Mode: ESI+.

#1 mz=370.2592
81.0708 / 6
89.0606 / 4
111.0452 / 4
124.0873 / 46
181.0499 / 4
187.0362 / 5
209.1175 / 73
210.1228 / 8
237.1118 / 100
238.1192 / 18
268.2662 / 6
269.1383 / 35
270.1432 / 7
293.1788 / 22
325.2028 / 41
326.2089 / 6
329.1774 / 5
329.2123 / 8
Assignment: Tentative composition C20H36NO5+. RT = 305 s

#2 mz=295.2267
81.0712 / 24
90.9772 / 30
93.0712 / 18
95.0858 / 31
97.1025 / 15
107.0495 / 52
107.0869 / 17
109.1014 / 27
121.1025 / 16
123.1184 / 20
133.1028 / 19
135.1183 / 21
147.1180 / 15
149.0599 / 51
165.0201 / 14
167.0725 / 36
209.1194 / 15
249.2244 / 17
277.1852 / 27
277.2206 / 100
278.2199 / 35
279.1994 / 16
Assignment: Composition C18H31O3+; not identified further. RT = 305 s

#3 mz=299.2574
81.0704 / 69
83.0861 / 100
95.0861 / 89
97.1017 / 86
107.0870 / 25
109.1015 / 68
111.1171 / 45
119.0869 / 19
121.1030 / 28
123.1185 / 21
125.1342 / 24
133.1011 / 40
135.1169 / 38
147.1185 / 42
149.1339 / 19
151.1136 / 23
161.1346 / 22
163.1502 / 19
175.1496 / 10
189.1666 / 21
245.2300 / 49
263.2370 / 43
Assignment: Ion C18H35O3+, likely [M+H]+ of C18H34O3; structure open. RT = 306 s.
Chance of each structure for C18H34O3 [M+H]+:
  FA 18:1+1O, CCCCCCCCC1OC1CCCCCCCC(=O)O: 0.31
  10-Oxooctadecanoic acid, CCCCCCCCC(=O)CCCCCCCCC(=O)O: 0.05
  12-Oxooctadecanoic acid, CCCCCCC(=O)CCCCCCCCCCC(=O)O: 0.04
  other: 0.60
Assigned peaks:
  m/z 81.0704 C6H9+
  m/z 83.0861 C6H11+
  m/z 95.0861 C7H11+
  m/z 97.1017 C7H13+
  m/z 109.1015 C8H13+
  m/z 111.1171 C8H15+
  m/z 133.1011 C10H13+
  m/z 135.1169 C10H15+
  m/z 149.1339 C11H17+
  m/z 263.2370 C18H31O+ (2 H2O lost)

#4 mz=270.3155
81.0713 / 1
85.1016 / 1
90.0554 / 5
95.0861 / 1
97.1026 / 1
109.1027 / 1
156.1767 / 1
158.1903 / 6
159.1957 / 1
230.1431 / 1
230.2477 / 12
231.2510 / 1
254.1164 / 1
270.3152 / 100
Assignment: Tentative composition C18H40N+. RT = 306 s

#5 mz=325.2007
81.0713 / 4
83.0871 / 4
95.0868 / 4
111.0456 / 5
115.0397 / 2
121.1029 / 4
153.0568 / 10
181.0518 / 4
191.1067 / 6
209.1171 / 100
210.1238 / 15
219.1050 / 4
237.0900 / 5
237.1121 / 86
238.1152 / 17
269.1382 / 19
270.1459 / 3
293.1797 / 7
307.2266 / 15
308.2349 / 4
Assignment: Tentative composition C18H29O5+. This spectrum alone may not be enough to confirm it. RT = 307 s.
Assigned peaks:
  m/z 191.1067 C12H15O2+
  m/z 209.1171 C12H17O3+
  m/z 237.1121 C13H17O4+ (C5H12O lost)
  m/z 269.1382 C14H21O5+ (C4H8 lost)

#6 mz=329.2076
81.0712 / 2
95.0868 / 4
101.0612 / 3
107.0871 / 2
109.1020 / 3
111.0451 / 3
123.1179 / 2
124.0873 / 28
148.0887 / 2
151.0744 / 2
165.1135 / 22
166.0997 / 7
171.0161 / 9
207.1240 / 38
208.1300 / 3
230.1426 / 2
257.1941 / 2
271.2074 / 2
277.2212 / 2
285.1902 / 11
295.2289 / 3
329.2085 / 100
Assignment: Tentative composition C19H30NaO3+. Another ion of the same compound would help confirm this. RT = 307 s

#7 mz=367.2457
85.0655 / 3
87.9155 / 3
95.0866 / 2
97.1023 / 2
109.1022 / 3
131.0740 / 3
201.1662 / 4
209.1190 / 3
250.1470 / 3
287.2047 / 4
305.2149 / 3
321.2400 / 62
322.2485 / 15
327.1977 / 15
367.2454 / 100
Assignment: Likely bempedoic acid, CC(C)(CCCCCC(O)CCCCCC(C)(C)C(=O)O)C(=O)O or a close isomer (C19H36O5, [M+Na]+). RT = 307 s.
Chance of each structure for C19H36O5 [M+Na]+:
  bempedoic acid, CC(C)(CCCCCC(O)CCCCCC(C)(C)C(=O)O)C(=O)O: 0.83
  other: 0.17
Assigned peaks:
  m/z 85.0655 C5H9O+
  m/z 109.1022 C8H13+
  m/z 321.2400 C18H34NaO3+ (CH2O2 lost)
  m/z 367.2454 precursor

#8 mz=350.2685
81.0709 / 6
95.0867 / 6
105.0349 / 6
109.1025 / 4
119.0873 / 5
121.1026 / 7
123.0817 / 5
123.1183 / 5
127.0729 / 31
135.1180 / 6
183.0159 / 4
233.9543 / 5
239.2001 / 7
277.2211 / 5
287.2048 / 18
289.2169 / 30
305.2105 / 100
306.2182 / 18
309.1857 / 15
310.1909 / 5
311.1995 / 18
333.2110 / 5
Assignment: Tentative composition C21H36NO3+. RT = 309 s

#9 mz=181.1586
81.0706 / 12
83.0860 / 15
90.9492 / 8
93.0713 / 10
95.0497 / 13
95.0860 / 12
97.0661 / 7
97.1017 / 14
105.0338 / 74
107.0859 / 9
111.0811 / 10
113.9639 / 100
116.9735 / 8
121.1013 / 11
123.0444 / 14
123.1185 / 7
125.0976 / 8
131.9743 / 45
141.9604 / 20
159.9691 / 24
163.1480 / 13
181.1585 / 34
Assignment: Composition C12H21O+; not identified further. Much of the strong signal is not assigned to this ion. RT = 309 s

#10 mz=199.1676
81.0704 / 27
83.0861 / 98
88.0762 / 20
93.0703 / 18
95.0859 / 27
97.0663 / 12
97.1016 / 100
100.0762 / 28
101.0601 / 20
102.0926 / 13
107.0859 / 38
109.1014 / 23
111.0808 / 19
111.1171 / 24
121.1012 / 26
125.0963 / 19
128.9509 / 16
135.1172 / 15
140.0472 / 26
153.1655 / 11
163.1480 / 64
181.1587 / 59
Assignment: Ion C12H23O2+, likely [M+H]+ of C12H22O2; structure open. RT = 310 s.
Assigned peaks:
  m/z 81.0704 C6H9+
  m/z 83.0861 C6H11+
  m/z 93.0703 C7H9+
  m/z 95.0859 C7H11+
  m/z 97.1016 C7H13+
  m/z 101.0601 C5H9O2+ (C7H14 lost)
  m/z 107.0859 C8H11+ (C4H12O2 lost)
  m/z 109.1014 C8H13+ (C4H10O2 lost)
  m/z 111.0808 C7H11O+ (C5H12O lost)
  m/z 111.1171 C8H15+ (C4H8O2 lost)
  m/z 121.1012 C9H13+ (C3H10O2 lost)
  m/z 125.0963 C8H13O+ (C4H10O lost)
  m/z 135.1172 C10H15+ (C2H8O2 lost)
  m/z 163.1480 C12H19+ (2 H2O lost)
  m/z 181.1587 C12H21O+ (H2O lost)

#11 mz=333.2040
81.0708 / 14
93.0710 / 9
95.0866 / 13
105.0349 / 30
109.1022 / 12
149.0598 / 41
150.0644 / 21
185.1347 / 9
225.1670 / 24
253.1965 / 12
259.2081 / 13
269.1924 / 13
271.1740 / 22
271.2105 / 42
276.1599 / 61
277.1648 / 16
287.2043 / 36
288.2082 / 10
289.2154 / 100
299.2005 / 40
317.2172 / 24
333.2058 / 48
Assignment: Ion C20H29O4+, likely [M+H]+ of C20H28O4; structure open. RT = 310 s

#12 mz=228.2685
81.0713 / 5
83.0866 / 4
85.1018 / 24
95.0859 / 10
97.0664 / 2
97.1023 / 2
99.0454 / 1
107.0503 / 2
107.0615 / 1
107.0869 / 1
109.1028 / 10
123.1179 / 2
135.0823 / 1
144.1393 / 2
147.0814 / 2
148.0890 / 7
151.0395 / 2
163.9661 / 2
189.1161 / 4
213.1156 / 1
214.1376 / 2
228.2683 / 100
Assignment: Composition C15H34N+; not identified further. RT = 311 s

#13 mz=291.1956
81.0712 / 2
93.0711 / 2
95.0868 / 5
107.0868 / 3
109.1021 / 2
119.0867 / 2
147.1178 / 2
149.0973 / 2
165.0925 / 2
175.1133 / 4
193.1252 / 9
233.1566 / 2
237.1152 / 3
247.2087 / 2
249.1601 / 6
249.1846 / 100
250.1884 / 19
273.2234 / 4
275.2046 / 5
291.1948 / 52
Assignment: Composition C18H27O3+; not identified further. A better scan would help confirm this. RT = 312 s

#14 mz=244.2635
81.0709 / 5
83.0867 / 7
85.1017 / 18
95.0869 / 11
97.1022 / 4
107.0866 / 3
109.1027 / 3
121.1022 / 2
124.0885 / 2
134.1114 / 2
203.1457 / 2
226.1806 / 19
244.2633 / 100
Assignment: Tentative composition C15H34NO+. RT = 312 s

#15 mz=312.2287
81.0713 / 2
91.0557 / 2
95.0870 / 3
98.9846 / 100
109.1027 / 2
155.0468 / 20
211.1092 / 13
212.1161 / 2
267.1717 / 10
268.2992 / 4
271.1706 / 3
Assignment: Ion C14H35NO4P+, likely [M+NH4]+ of C14H31O4P; structure open. Class: Organic phosphoric acids and derivatives. RT = 313 s.
Chance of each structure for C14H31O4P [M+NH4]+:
  dibutyl hexyl phosphate, CCCCCCOP(=O)(OCCCC)OCCCC: 0.11
  butyl ethyl octyl phosphate, CCCCCCCCOP(=O)(OCC)OCCCC: 0.04
  other: 0.85
Assigned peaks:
  m/z 98.9846 H4O4P+
  m/z 155.0468 C4H12O4P+
  m/z 211.1092 C8H20O4P+

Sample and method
Instrument: Q Exactive
Study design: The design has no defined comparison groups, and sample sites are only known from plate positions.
Run details: method: Q Exactive, data-dependent MS/MS; run type: blank
Study: Wide MS Course Human Habitat Group 1
